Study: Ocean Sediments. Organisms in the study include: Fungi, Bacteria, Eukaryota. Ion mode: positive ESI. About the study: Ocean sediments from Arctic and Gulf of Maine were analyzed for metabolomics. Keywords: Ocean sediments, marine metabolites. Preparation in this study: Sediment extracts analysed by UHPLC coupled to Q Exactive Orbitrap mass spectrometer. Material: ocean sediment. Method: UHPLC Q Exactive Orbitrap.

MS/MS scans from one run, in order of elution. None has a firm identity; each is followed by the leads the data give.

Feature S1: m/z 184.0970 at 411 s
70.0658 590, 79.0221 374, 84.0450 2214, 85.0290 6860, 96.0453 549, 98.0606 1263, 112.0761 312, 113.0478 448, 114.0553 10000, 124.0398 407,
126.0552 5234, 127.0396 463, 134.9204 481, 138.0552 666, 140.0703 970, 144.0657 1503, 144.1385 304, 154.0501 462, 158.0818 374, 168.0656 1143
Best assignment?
Ion formula probably C9H14NO3+.
Annotated peaks: 168.0656 C8H10NO3+ loss of CH4; 154.0501 C7H8NO3+ loss of C2H6; 144.0657 C6H10NO3+ loss of C3H4; 140.0703 C7H10NO2+ loss of C2H4O; 138.0552 C7H8NO2+ loss of C2H6O; 127.0396 C6H7O3+ loss of C3H7N; 126.0552 C6H8NO2+ loss of C3H6O; 124.0398 C6H6NO2+ loss of C3H8O; 114.0553 C5H8NO2+ loss of C4H6O; 98.0606 C5H8NO+ loss of C4H6O2; 96.0453 C5H6NO+ loss of C4H8O2; 85.0290 C4H5O2+ loss of C5H9NO; 84.0450 C4H6NO+; 70.0658 C4H8N+

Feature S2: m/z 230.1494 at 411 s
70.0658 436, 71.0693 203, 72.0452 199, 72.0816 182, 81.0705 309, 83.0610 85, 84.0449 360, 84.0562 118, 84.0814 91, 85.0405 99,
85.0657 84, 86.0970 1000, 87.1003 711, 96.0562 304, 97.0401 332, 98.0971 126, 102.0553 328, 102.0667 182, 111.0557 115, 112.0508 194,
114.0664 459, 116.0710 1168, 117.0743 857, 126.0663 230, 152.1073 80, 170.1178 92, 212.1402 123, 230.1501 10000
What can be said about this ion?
Precursor loses H2O to 212.1402. Small ions: 170.1178 C9H16NO2+, 152.1073 C9H14NO+, 126.0663 C5H8N3O+, 116.0710 C5H10NO2+, 114.0664 C4H8N3O+, 112.0508 C4H6N3O+, 111.0557 C5H7N2O+, 102.0667 C3H8N3O+, 102.0553 C4H8NO2+, 98.0971 C6H12N+, 97.0401 C4H5N2O+, 96.0562 C4H6N3+, 86.0970 C5H12N+, 84.0814 C5H10N+, 84.0562 C3H6N3+, 84.0449 C4H6NO+, 83.0610 C4H7N2+, 81.0705 C6H9+, 70.0658 C4H8N+. Possible markers: 86.0970 (leucine or isoleucine immonium), 84.0449 (glutamate or glutamine fragment), 70.0658 (proline immonium). No formula scored well. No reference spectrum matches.

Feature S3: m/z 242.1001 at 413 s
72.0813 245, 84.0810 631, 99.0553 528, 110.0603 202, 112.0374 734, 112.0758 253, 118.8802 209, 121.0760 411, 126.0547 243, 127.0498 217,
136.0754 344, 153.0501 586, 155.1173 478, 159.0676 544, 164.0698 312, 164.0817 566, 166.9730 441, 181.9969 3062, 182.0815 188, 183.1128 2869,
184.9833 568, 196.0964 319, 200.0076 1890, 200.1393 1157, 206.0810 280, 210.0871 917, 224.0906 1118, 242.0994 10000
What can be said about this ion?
Ion formula probably C9H17NNaO5+. This ion alone may not settle the call.

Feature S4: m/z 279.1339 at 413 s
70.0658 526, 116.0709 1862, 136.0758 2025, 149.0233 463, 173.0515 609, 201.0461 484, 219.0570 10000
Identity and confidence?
Ion formula probably C14H19N2O4+.

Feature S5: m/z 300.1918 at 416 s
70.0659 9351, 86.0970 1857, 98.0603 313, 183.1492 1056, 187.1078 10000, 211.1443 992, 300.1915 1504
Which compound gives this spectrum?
C14H26N3O4+; most likely C14H25N3O4 as [M+H]+. No structure assigned. Class: Carboxylic acids and derivatives.
Annotated peaks: 300.1915 precursor; 211.1443 C11H19N2O2+ loss of C3H7NO2; 187.1078 C8H15N2O3+; 183.1492 C10H19N2O+; 86.0970 C5H12N+; 70.0659 C4H8N+
Candidates for C14H25N3O4 [M+H]+, with the chance of each: Ile-Pro-Ala, CCC(C)C(N)C(=O)N1CCCC1C(=O)NC(C)C(=O)O, p=0.16; Leu-Pro-Ala, CC(C)CC(N)C(=O)N1CCCC1C(=O)NC(C)C(=O)O, p=0.11; something else, p=0.73

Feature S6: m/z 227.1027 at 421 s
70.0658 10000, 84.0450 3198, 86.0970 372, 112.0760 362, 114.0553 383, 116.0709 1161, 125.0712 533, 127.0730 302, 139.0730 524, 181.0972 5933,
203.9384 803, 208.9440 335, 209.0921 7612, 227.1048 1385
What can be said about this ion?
[M+H]+ of C10H14N2O4; a weak lead is Cyclo(Pro-Glu), O=C(O)CCC1NC(=O)C2CCCN2C1=O or something close to it. Class: Carboxylic acids and derivatives.
Annotated peaks: 227.1048 precursor; 209.0921 C10H13N2O3+ loss of H2O; 181.0972 C9H13N2O2+ loss of CH2O2; 125.0712 C6H9N2O+; 116.0709 C5H10NO2+; 84.0450 C4H6NO+; 70.0658 C4H8N+
Candidates for C10H14N2O4 [M+H]+, with the chance of each: Cyclo(Pro-Glu), O=C(O)CCC1NC(=O)C2CCCN2C1=O, p=0.62; CC(C(=O)O)N1CC(=O)N2CCCC2C1=O, p=0.04; something else, p=0.34

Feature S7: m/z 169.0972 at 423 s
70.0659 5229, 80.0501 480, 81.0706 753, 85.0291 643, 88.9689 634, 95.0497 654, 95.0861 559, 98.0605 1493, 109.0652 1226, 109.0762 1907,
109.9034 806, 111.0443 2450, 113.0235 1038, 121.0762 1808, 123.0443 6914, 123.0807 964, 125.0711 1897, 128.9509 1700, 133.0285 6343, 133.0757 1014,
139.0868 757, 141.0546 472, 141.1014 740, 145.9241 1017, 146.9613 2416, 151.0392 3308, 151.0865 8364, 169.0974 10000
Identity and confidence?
C8H13N2O2+; most likely C8H12N2O2 as [M+H]+. No structure assigned.
Annotated peaks: 169.0974 precursor; 151.0865 C8H11N2O+ loss of H2O; 139.0868 C7H11N2O+ loss of CH2O; 133.0757 C8H9N2+ loss of 2 H2O; 125.0711 C6H9N2O+ loss of C2H4O; 123.0443 C7H7O2+ loss of CH6N2; 121.0762 C7H9N2+ loss of CH4O2; 111.0443 C6H7O2+ loss of C2H6N2; 109.0762 C6H9N2+ loss of C2H4O2; 109.0652 C7H9O+ loss of CH4N2O; 98.0605 C5H8NO+ loss of C3H5NO; 95.0861 C7H11+ loss of CH2N2O2; 95.0497 C6H7O+ loss of C2H6N2O; 85.0291 C4H5O2+ loss of C4H8N2; 81.0706 C6H9+ loss of C2H4N2O2; 80.0501 C5H6N+ loss of C3H7NO2; 70.0659 C4H8N+ loss of C4H5NO2

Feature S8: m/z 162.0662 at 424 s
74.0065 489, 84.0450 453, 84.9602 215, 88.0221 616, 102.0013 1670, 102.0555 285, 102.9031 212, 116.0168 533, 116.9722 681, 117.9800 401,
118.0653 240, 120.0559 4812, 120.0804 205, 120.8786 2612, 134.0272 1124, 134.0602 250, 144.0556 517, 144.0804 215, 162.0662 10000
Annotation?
C8H8N3O+; most likely C8H7N3O as [M+H]+. No structure assigned.

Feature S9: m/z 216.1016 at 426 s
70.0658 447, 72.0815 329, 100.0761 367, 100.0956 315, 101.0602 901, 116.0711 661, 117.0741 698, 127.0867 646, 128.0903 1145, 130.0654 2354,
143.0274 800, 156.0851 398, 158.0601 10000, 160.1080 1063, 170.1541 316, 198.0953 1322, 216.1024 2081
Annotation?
Ion formula probably C13H14NO2+. This spectrum alone may not be enough to confirm it.
Annotated peaks: 216.1024 precursor; 158.0601 C10H8NO+ loss of C3H6O; 130.0654 C9H8N+ loss of C4H6O2; 116.0711 C5H10NO2+; 101.0602 C5H9O2+; 70.0658 C4H8N+

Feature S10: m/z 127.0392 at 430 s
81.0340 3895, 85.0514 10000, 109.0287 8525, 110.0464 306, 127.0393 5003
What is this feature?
Ion formula C6H7O3+; adduct and structure open. Class: Phenols. May be an in-source fragment.
Annotated peaks: 127.0393 precursor; 109.0287 C6H5O2+ loss of H2O; 81.0340 C5H5O+ loss of CH2O2

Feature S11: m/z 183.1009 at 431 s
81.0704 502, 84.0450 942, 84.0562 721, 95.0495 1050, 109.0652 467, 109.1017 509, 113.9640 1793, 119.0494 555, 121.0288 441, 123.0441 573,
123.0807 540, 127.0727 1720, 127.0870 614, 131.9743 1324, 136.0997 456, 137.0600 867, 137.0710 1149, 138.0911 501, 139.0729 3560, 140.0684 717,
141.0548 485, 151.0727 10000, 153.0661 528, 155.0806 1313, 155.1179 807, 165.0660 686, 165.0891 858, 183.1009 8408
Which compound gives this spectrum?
Small ions: 153.0661 C7H9N2O2+, 137.0710 C7H9N2O+, 127.0870 C6H11N2O+, 123.0807 C8H11O+, 123.0441 C7H7O2+, 109.1017 C8H13+, 95.0495 C6H7O+, 84.0562 C3H6N3+, 81.0704 C6H9+. No formula scored well. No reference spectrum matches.

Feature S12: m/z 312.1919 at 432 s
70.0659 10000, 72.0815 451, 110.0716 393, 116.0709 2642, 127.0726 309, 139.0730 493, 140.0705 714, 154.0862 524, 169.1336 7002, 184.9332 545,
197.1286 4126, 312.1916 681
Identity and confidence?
[M+H]+ of C15H25N3O4; a weak lead is Pro-Val-Pro, CC(C)C(NC(=O)C1CCCN1)C(=O)N1CCCC1C(=O)O or something close to it. Class: Carboxylic acids and derivatives.
Annotated peaks: 312.1916 precursor; 197.1286 C10H17N2O2+; 169.1336 C9H17N2O+; 154.0862 C8H12NO2+; 140.0705 C7H10NO2+; 116.0709 C5H10NO2+; 72.0815 C4H10N+; 70.0659 C4H8N+
Candidates for C15H25N3O4 [M+H]+, with the chance of each: Pro-Val-Pro, CC(C)C(NC(=O)C1CCCN1)C(=O)N1CCCC1C(=O)O, p=0.62; Val-pro-pro, CC(C)C(N)C(=O)N1CCCC1C(=O)N1CCCC1C(=O)O, p=0.06; something else, p=0.32

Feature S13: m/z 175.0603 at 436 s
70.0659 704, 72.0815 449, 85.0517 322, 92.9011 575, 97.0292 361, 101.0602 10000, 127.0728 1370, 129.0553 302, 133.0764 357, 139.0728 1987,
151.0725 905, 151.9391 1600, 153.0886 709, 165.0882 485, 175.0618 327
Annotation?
C7H11O5+; most likely C7H10O5 as [M+H]+. No structure assigned.
Annotated peaks: 175.0618 precursor; 101.0602 C5H9O2+ loss of C2H2O3

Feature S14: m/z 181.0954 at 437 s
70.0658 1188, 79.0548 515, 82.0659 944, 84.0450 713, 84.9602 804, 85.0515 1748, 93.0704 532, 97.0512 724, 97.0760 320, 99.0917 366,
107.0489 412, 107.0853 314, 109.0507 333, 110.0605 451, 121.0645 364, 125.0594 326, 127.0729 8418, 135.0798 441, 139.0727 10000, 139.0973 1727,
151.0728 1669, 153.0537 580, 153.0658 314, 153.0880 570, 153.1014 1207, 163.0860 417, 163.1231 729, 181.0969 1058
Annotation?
Precursor loses CO to 153.1014. Small ions: 84.0450 C4H6NO+, 82.0659 C5H8N+, 70.0658 C4H8N+. No formula scored well. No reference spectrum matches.

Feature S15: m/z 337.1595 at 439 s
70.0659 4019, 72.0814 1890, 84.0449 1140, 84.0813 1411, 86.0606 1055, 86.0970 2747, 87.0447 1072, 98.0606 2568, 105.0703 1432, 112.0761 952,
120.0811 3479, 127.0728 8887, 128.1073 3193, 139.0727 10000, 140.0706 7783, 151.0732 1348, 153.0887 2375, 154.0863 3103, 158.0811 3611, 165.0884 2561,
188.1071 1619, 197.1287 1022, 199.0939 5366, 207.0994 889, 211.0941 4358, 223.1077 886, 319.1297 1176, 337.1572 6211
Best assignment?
Small ions: 158.0811 C7H12NO3+, 154.0863 C8H12NO2+, 140.0706 C7H10NO2+, 128.1073 C7H14NO+, 120.0811 C8H10N+, 112.0761 C6H10NO+, 105.0703 C8H9+, 98.0606 C5H8NO+, 87.0447 C4H7O2+, 86.0970 C5H12N+, 86.0606 C4H8NO+, 84.0813 C5H10N+, 84.0449 C4H6NO+, 72.0814 C4H10N+, 70.0659 C4H8N+. Possible markers: 120.0811 (phenylalanine immonium), 86.0970 (leucine or isoleucine immonium), 70.0659 (proline immonium). No formula scored well. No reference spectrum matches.

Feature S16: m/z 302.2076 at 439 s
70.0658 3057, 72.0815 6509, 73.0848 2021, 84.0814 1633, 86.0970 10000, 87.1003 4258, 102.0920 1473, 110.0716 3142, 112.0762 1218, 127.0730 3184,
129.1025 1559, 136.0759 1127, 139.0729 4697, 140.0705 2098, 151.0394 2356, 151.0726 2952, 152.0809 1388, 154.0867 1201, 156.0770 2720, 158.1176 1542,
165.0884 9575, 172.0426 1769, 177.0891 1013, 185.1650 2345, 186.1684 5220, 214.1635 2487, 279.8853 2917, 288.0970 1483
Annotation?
Small ions: 158.1176 C8H16NO2+, 156.0770 C6H10N3O2+, 154.0867 C8H12NO2+, 140.0705 C7H10NO2+, 136.0759 C8H10NO+, 129.1025 C6H13N2O+, 112.0762 C6H10NO+, 110.0716 C5H8N3+, 102.0920 C5H12NO+, 86.0970 C5H12N+, 84.0814 C5H10N+, 72.0815 C4H10N+, 70.0658 C4H8N+. Possible markers: 110.0716 (histidine immonium), 86.0970 (leucine or isoleucine immonium), 84.0814 (lysine or pipecolate immonium). No formula scored well. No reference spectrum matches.

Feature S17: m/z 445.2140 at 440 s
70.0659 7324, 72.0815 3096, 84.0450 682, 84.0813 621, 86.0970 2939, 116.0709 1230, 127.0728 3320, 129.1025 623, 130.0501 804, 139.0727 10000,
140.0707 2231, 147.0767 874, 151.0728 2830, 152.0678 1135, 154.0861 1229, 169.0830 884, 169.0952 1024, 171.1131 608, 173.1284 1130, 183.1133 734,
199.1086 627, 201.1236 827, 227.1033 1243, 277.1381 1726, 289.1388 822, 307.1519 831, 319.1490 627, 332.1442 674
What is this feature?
Small ions: 171.1131 C8H15N2O2+, 147.0767 C5H11N2O3+, 140.0707 C7H10NO2+, 130.0501 C5H8NO3+, 129.1025 C6H13N2O+, 116.0709 C5H10NO2+, 86.0970 C5H12N+, 84.0813 C5H10N+, 84.0450 C4H6NO+, 72.0815 C4H10N+. Possible markers: 86.0970 (leucine or isoleucine immonium). No formula scored well. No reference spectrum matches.

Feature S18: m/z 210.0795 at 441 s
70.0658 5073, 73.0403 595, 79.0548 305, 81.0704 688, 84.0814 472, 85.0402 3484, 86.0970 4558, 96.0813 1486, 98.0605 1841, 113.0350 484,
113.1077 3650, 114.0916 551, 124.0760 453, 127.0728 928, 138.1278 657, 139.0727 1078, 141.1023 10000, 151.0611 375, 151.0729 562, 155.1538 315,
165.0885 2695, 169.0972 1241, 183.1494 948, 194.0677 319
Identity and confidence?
Ion formula probably C7H16NO4S+. This spectrum alone may not be enough to confirm it. Much of the strong signal is not assigned to this ion.

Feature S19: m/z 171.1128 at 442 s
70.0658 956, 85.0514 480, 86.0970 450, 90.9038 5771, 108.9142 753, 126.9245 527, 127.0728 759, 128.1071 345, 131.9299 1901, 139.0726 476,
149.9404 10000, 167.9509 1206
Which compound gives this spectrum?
Ion formula C8H15N2O2+; adduct and structure open. This scan alone may not settle the call. Much of the strong signal is not assigned to this ion.
